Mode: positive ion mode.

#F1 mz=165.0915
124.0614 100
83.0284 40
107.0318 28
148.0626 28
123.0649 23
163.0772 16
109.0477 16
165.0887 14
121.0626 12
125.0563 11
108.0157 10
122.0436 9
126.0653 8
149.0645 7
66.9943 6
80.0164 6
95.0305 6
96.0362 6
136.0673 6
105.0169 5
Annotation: Tentative composition C6H9N6+. Estimated probability 0.79. Retention time: 9.4 min.
Peak formulas, by exact mass: m/z 148.0626 C6H6N5+ (loss of NH3); m/z 165.0887 precursor

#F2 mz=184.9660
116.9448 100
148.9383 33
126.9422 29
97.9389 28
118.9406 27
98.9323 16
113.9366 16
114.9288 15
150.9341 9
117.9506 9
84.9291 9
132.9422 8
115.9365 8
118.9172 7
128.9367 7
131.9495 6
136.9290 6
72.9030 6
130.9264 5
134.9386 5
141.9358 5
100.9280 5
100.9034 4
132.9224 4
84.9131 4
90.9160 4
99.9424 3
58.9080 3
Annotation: Likely inorganic or metal-containing ion. Estimated probability 0.80. Retention time: 9.9 min.

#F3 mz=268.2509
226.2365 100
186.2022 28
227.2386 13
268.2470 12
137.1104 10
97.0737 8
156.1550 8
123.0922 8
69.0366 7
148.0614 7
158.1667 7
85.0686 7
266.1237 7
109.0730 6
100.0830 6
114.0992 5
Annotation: By mass alone: 123.0922 C7H11N2+. Retention time: 9.5 min.

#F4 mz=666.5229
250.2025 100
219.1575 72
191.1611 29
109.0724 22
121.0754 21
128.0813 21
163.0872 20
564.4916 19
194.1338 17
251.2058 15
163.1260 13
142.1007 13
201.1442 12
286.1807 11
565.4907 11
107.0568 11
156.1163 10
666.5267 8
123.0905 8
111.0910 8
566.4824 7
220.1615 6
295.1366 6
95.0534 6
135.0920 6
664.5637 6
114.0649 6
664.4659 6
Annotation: By mass alone: 135.0920 C8H11N2+, 128.0813 C5H10N3O+, 121.0754 C7H9N2+. Retention time: 8.5 min.

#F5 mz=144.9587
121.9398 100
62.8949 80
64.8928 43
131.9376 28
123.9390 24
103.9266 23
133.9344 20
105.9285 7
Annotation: Likely inorganic or metal-containing ion. Estimated probability 0.80. Retention time: 9.3 min.

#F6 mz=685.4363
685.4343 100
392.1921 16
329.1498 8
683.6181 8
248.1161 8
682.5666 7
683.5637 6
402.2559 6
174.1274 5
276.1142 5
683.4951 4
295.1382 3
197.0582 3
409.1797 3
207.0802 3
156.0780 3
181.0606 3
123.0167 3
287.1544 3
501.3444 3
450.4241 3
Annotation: The ion is C42H63NaO4P+. This ion alone may not settle the call. Retention time: 8.6 min.

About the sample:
Organism or sample type: Moorena bouillonii
Instrument: impact HD
Latitude and longitude as deposited: 15.16 N, 145.76 E
Extract: dichloromethane-methanol (2:1)
Setting: Saipan
Material: cyanobacterial biomass
Shrimp association: shrimp
Title: Moorena bouillonii extracts
Accession: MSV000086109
